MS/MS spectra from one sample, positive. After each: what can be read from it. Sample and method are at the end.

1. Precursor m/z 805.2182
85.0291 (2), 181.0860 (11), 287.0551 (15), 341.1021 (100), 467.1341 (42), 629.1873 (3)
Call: C37H41O20+; most likely C37H40O20 as [M+H]+. No structure assigned. Estimated probability 0.78. RT 5.2 min.
Assigned peaks: 467.1341 C25H23O9+; 341.1021 C19H17O6+; 287.0551 C15H11O6+; 181.0860 C10H13O3+

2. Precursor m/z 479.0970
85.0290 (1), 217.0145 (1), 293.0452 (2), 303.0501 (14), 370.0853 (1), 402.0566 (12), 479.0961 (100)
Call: Tentative formulas, best first: C25H19O10+ 0.79. If right, neutral C25H18O10, [M+H]+. If C25H19O10+: assigned ions: 303.0501 C15H11O7+, 293.0452 C17H9O5+, 85.0290 C4H5O2+. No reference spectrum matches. RT 7.4 min.

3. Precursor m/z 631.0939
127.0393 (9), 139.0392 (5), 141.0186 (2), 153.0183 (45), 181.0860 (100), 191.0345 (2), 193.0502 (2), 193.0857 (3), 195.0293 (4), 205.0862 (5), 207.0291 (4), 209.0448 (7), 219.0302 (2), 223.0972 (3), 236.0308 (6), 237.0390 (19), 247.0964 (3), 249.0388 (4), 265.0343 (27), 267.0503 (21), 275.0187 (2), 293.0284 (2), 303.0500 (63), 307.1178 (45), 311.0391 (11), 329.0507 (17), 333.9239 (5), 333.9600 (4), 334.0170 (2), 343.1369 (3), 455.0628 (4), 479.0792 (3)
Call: Tentatively O=C(OC1C(Oc2c(-c3ccc(O)c(O)c3)oc3cc(O)cc(O)c3c2=O)OC(C(=O)O)C(O)C1O)c1cc(O)c(O)c(O)c1 or a related isomer (C28H22O17, [M+H]+). Class: Flavonoids. Estimated probability 0.52. RT 5.7 min.
Assigned peaks: 329.0507 C13H13O10+; 311.0391 C13H11O9+; 303.0500 C15H11O7+; 267.0503 C12H11O7+; 265.0343 C12H9O7+; 237.0390 C11H9O6+; 209.0448 C10H9O5+; 205.0862 C12H13O3+; 181.0860 C10H13O3+; 153.0183 C7H5O4+; 139.0392 C7H7O3+; 127.0393 C6H7O3+

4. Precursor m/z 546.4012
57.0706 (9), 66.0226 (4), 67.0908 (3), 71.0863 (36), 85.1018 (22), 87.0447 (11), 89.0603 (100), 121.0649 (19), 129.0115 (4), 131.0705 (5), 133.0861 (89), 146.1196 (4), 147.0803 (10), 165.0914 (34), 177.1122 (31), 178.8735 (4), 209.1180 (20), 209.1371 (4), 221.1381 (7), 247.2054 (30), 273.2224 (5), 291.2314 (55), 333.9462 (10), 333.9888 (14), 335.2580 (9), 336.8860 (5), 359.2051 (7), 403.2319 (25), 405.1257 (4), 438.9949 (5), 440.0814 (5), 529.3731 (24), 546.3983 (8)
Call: Tentatively CCCCCCCCCc1ccc(OCCOCCOCCOCCOCCOCCOCCO)cc1 or a related isomer (C29H52O8, [M+NH4]+). Class: Benzene and substituted derivatives. Estimated probability 0.52. RT 7.1 min.
Chance of each structure for C29H52O8 [M+NH4]+: CCCCCCCCCc1ccc(OCCOCCOCCOCCOCCOCCOCCO)cc1: 22%; CCCCCCC(C)(C)c1ccc(OCCOCCOCCOCCOCCOCCOCCO)cc1: 18%; not listed: 60%
Assigned peaks: 546.3983 C29H56NO8+ (precursor); 529.3731 C29H53O8+ (loss of NH3); 403.2319 C20H35O8+; 359.2051 C18H31O7+; 291.2314 C19H31O2+; 273.2224 C19H29O+; 247.2054 C17H27O+; 209.1180 C12H17O3+; 165.0914 C10H13O2+; 147.0803 C10H11O+; 131.0705 C6H11O3+; 121.0649 C8H9O+; 87.0447 C4H7O2+; 85.1018 C6H13+; 71.0863 C5H11+; 57.0706 C4H9+

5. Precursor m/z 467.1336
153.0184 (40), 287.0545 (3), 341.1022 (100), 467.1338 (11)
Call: Best ion formula, uncertain: C25H23O9+. Another ion of the same compound would help confirm this. Estimated probability 0.76. RT 5.2 min.
Assigned peaks: 467.1338 C25H23O9+ (precursor); 341.1022 C19H17O6+; 153.0184 C7H5O4+

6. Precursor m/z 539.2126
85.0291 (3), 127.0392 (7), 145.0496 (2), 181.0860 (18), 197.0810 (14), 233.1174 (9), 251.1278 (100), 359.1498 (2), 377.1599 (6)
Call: Best ion formula, uncertain: C26H35O12+. Estimated probability 0.51. RT 5.0 min.
Assigned peaks: 377.1599 C20H25O7+; 251.1278 C14H19O4+; 233.1174 C14H17O3+; 197.0810 C10H13O4+; 181.0860 C10H13O3+; 127.0392 C6H7O3+

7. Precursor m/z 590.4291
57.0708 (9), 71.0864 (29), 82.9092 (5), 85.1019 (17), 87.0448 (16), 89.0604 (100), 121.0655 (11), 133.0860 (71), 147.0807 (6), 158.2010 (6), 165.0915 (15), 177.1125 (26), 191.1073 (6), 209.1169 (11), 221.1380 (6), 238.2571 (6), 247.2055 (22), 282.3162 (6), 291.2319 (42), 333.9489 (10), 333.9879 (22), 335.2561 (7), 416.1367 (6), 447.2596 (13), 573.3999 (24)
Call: Tentatively CCCCCCCCCc1ccc(OCCOCCOCCOCCOCCOCCOCCOCCO)cc1 or a related isomer (C31H56O9, [M+NH4]+). Class: Phenol ethers. Estimated probability 0.52. RT 6.7 min.
Chance of each structure for C31H56O9 [M+NH4]+: CCCCCCCCCc1ccc(OCCOCCOCCOCCOCCOCCOCCOCCO)cc1: 42%; CCCCCCC(C)(C)c1ccc(OCCOCCOCCOCCOCCOCCOCCOCCO)cc1: 7%; CCC(C)CCC(CC)c1ccc(OCCOCCOCCOCCOCCOCCOCCOCCO)cc1: 3%; not listed: 48%
Assigned peaks: 573.3999 C31H57O9+ (loss of NH3); 447.2596 C22H39O9+; 291.2319 C19H31O2+; 282.3162 C19H40N+; 247.2055 C17H27O+; 209.1169 C12H17O3+; 191.1073 C12H15O2+; 165.0915 C10H13O2+; 147.0807 C10H11O+; 121.0655 C8H9O+; 87.0448 C4H7O2+; 85.1019 C6H13+; 71.0864 C5H11+; 57.0708 C4H9+

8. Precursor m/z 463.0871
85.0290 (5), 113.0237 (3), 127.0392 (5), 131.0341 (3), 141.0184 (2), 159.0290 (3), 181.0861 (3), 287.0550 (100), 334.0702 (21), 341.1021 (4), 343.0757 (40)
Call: [M+H]+ of C21H18O12; probably Kaempferol 3-glucuronide, O=C(O)C1OC(Oc2c(-c3ccc(O)cc3)oc3cc(O)cc(O)c3c2=O)C(O)C(O)C1O or a near isomer. Class: Flavonoids. Estimated probability 0.76. RT 5.2 min.
Chance of each structure for C21H18O12 [M+H]+: Kaempferol 3-glucuronide, O=C(O)C1OC(Oc2c(-c3ccc(O)cc3)oc3cc(O)cc(O)c3c2=O)C(O)C(O)C1O: 31%; not listed: 69%
Assigned peaks: 334.0702 C16H14O8+•; 287.0550 C15H11O6+; 127.0392 C6H7O3+; 85.0290 C4H5O2+

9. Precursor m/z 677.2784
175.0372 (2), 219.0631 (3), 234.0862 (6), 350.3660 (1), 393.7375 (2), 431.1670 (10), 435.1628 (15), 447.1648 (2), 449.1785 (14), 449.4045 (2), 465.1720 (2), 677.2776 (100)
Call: Best ion formula, uncertain: C32H46NaO14+. Estimated probability 0.70. RT 5.5 min.
Assigned peaks: 677.2776 C32H46NaO14+ (precursor); 465.1720 C21H30NaO10+; 449.1785 C21H30NaO9+; 435.1628 C20H28NaO9+; 431.1670 C21H28NaO8+; 234.0862 C11H15NaO4+•; 219.0631 C10H12NaO4+; 175.0372 C8H8NaO3+

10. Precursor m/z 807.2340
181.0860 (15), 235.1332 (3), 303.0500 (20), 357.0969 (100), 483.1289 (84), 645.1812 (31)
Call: Neutral losses: C6H10O5 to 645.1812, C12H20O10 to 483.1289. No formula scored well. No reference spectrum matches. RT 5.0 min.

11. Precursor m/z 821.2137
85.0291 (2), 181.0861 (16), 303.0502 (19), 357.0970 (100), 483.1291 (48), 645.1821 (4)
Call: Best ion formula, uncertain: C37H41O21+. Estimated probability 0.68. RT 5.1 min.
Assigned peaks: 645.1821 C31H33O15+; 483.1291 C25H23O10+; 357.0970 C19H17O7+; 303.0502 C15H11O7+; 181.0861 C10H13O3+

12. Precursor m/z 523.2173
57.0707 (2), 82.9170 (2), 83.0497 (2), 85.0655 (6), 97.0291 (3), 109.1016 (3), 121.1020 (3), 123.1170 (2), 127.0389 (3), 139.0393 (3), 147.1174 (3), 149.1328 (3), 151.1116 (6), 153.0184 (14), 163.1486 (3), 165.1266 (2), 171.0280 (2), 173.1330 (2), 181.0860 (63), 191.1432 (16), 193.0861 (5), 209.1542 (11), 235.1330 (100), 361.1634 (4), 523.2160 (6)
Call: Best ion formula, uncertain: C26H35O11+. Estimated probability 0.67. RT 5.1 min.
Assigned peaks: 523.2160 C26H35O11+ (precursor); 361.1634 C20H25O6+; 235.1330 C14H19O3+; 209.1542 C13H21O2+; 193.0861 C11H13O3+; 191.1432 C13H19O+; 181.0860 C10H13O3+; 153.0184 C7H5O4+; 151.1116 C10H15O+; 85.0655 C5H9O+

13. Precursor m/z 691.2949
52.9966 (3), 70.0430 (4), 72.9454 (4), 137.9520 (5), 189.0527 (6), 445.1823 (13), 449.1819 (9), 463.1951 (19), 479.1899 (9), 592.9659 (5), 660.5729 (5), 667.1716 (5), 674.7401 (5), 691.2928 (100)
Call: Tentative formulas, best first: C33H48NaO14+ 0.13. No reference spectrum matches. RT 5.8 min.

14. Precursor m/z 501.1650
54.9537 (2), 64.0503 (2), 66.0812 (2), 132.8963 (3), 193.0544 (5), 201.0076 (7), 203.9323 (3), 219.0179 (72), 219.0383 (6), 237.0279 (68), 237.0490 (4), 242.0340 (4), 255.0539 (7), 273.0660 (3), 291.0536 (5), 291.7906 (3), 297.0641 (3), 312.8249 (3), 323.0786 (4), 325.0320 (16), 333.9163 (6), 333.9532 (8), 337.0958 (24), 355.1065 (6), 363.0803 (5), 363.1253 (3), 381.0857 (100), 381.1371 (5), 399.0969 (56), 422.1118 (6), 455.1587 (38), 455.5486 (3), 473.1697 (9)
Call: Neutral losses: CH2O2 to 455.1587. Tentative formulas, best first: C20H29N4O9S+ 0.10. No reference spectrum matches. RT 6.1 min.

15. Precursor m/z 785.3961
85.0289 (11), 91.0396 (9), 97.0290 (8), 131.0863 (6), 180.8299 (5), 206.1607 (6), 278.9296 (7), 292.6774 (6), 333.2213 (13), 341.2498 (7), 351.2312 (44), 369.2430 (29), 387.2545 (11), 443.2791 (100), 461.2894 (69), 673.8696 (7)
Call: Best ion formula, uncertain: C39H61O16+. Class: Steroids and steroid derivatives. Estimated probability 0.82. RT 6.0 min.
Assigned peaks: 461.2894 C27H41O6+; 443.2791 C27H39O5+; 387.2545 C24H35O4+; 369.2430 C24H33O3+; 351.2312 C24H31O2+; 333.2213 C24H29O+; 131.0863 C10H11+; 97.0290 C5H5O2+; 91.0396 C3H7O3+; 85.0289 C4H5O2+

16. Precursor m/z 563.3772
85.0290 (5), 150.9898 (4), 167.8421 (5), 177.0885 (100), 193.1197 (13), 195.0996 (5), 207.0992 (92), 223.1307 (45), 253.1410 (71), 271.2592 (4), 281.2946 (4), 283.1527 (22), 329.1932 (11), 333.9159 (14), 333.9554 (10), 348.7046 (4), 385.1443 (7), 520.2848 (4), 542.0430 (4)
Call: Tentative formulas, best first: C27H56NaO10+ 0.51. If right, neutral C27H56O10, [M+Na]+. If C27H56NaO10+: peaks explained: 329.1932 C15H30NaO6+, 85.0290 C4H5O2+. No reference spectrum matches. RT 5.7 min.

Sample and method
Organism or sample type: Melaleuca alternifolia
Instrument: Orbitrap Fusion
Study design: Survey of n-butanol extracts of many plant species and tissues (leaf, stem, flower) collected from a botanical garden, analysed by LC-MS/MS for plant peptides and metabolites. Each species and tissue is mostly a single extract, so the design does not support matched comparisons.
Setting: botanical garden, adult live plants
Material: leaf
Study: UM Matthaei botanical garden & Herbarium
Tags: Plant peptides
